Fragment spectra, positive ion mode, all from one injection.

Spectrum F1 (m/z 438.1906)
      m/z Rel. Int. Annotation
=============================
  115.076        29 C6H11O2+
  148.043        44
  263.106        26
  300.137        51 C18H20O4+•
  301.146        52 C18H21O4+
  318.149       100 C21H20NO2+
  328.133        37 C22H18NO2+
  346.144        53 C22H20NO3+ loss of C3H8O3
  369.242        87
  378.169        30
-> Tentative composition C25H28NO6+. It comes off at 7.6 min.

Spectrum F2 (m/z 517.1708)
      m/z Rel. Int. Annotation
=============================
  101.060         9 C5H9O2+
  117.055         6 C5H9O3+
  135.081        25 C9H11O+
  151.039       100 C8H7O3+
  152.043         9
  173.096        49 C12H13O+
  174.100         7
  191.055         7 C7H11O6+
  311.092         9 C18H15O5+
  339.086         6 C19H15O6+
-> Tentative composition C26H29O11+. It comes off at 7.6 min.

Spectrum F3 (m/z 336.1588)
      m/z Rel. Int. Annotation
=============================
  101.024        16 C4H5O3+
  101.060        27 C5H9O2+
  105.071        20   C8H9+
  117.055        80 C5H9O3+
  121.065        59  C8H9O+
  127.076        23 C7H11O2+
  153.055        37 C8H9O3+
  272.081       100
  273.085        21
  301.129        27
-> Tentative composition C21H22NO3+. May be an in-source fragment. It comes off at 7.6 min.

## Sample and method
Organism or sample type: Fusarium fujikuroi
Acquired on: Q Exactive
Run details: material: culture extract; medium: low-nitrogen ICI medium (6 mM NH4NO3); treatment: conditioned medium of R. solanacearum ΔrmyA mutant (no ralsolamycin)
Title: Fusarium
